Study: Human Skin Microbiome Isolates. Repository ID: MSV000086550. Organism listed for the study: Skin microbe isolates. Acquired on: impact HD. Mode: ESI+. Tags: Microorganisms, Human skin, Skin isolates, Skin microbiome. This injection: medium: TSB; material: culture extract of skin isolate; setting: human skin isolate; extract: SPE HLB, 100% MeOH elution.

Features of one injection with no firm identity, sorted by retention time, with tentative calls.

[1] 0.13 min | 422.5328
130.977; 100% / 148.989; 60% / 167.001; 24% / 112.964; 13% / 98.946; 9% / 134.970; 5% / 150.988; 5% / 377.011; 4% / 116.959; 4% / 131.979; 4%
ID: Likely inorganic or metal-containing ion.

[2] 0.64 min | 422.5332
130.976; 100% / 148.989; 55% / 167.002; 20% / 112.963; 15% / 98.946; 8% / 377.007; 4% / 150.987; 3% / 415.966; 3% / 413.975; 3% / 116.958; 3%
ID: Likely inorganic or metal-containing ion.

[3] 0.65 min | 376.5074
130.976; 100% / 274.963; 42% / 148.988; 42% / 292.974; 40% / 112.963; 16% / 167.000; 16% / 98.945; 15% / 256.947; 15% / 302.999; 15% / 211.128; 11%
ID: Likely inorganic or metal-containing ion.

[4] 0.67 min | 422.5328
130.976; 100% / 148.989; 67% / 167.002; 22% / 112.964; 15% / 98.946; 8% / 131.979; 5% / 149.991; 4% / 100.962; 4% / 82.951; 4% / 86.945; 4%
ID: Likely inorganic or metal-containing ion.

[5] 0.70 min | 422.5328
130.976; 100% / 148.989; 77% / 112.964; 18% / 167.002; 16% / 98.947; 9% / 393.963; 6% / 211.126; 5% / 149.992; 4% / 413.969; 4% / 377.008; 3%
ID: Likely inorganic or metal-containing ion.

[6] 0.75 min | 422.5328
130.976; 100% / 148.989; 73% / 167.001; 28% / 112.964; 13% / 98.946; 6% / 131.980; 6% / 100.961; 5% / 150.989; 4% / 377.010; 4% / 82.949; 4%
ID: Likely inorganic or metal-containing ion.

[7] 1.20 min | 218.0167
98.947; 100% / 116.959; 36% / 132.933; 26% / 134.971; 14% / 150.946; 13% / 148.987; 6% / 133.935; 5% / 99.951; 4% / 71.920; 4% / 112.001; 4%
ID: Likely inorganic or metal-containing ion.

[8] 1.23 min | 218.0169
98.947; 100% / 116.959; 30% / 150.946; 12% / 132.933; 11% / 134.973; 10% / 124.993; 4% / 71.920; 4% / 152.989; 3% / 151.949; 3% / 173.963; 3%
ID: Likely inorganic or metal-containing ion.

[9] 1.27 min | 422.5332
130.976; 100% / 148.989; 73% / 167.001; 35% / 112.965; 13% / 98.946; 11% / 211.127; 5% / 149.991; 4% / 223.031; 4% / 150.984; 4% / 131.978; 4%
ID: Likely inorganic or metal-containing ion.

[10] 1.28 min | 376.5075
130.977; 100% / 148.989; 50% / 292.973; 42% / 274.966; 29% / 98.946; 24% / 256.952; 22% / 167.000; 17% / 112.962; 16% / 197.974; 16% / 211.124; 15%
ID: Likely inorganic or metal-containing ion.

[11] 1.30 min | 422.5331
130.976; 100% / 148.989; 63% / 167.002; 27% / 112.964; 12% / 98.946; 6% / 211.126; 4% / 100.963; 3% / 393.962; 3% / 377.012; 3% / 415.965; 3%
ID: Likely inorganic or metal-containing ion.

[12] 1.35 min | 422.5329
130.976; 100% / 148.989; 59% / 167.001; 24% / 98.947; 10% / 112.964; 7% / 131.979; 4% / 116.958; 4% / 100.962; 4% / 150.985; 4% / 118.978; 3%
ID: Likely inorganic or metal-containing ion.

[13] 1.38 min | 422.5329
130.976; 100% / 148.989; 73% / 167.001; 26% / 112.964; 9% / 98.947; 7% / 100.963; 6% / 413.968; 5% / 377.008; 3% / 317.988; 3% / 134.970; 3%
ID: Likely inorganic or metal-containing ion.

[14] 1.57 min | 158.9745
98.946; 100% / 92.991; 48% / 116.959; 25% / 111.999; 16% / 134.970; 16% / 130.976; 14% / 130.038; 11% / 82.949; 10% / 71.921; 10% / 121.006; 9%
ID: Likely inorganic or metal-containing ion.

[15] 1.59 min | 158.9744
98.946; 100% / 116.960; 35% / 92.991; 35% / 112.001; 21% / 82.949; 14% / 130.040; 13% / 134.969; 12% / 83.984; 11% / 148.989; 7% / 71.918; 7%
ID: Likely inorganic or metal-containing ion.

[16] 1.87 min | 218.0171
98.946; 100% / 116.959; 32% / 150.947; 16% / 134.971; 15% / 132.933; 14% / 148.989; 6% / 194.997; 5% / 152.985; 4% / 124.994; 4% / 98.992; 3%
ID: Likely inorganic or metal-containing ion.

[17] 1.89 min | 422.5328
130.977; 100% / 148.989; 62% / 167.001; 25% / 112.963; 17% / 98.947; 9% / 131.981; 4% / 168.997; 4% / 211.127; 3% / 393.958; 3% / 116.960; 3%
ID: Likely inorganic or metal-containing ion.

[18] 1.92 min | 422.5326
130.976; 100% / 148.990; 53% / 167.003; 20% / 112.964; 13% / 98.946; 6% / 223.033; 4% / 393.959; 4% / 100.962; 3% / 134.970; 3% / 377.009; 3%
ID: Likely inorganic or metal-containing ion.

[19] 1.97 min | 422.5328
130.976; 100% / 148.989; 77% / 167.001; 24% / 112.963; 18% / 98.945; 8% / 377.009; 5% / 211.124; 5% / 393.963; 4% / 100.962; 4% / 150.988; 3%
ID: Likely inorganic or metal-containing ion.

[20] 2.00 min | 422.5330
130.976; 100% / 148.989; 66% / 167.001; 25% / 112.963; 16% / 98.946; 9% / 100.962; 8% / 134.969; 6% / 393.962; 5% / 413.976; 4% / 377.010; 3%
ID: Likely inorganic or metal-containing ion.

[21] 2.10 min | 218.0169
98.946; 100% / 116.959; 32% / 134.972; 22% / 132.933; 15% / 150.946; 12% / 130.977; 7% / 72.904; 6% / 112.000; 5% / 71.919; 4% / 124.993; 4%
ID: Likely inorganic or metal-containing ion.

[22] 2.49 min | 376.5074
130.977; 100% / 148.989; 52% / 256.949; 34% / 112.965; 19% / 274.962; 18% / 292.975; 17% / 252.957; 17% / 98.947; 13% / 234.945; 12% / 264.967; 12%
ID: Likely inorganic or metal-containing ion.

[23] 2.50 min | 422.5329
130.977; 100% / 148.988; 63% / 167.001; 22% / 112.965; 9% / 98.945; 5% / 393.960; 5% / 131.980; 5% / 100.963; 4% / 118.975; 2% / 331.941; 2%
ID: Likely inorganic or metal-containing ion.

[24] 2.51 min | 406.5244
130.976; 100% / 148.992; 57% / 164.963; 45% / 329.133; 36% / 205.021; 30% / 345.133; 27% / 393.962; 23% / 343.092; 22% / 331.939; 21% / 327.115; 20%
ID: Likely inorganic or metal-containing ion.

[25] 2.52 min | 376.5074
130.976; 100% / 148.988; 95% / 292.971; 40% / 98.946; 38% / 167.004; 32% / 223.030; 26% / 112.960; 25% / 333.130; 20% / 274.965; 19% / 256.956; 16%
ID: Likely inorganic or metal-containing ion.

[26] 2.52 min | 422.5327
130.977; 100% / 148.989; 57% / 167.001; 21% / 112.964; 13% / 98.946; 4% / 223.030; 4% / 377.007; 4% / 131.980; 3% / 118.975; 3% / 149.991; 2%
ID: Likely inorganic or metal-containing ion.

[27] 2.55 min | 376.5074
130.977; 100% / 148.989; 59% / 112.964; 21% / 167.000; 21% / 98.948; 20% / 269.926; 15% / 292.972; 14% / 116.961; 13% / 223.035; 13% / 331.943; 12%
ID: Likely inorganic or metal-containing ion. This scan alone may not settle the call.

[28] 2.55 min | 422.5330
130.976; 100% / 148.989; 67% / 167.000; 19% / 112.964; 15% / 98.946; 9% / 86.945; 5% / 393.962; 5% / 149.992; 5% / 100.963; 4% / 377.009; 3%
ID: Likely inorganic or metal-containing ion.

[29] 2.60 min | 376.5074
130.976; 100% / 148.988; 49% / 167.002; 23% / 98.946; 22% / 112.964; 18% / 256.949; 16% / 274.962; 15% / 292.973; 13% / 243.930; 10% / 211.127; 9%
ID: Likely inorganic or metal-containing ion.

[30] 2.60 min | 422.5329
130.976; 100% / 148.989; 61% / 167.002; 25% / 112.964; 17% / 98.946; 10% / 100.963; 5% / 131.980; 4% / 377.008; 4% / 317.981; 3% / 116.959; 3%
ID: Likely inorganic or metal-containing ion.

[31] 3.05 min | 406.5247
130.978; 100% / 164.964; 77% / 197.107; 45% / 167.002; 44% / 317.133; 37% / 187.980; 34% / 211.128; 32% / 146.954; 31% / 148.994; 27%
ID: Likely inorganic or metal-containing ion.

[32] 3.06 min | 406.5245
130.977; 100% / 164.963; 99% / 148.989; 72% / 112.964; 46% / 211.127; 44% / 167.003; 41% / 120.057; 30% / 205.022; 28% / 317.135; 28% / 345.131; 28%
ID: Likely inorganic or metal-containing ion.

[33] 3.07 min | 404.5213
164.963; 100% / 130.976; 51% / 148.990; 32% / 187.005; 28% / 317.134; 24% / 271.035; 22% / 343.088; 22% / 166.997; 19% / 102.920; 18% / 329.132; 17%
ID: Likely inorganic or metal-containing ion. This scan alone may not settle the call.

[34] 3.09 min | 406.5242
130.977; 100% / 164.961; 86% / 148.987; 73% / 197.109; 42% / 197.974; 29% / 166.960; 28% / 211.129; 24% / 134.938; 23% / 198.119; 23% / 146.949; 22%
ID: Likely inorganic or metal-containing ion.
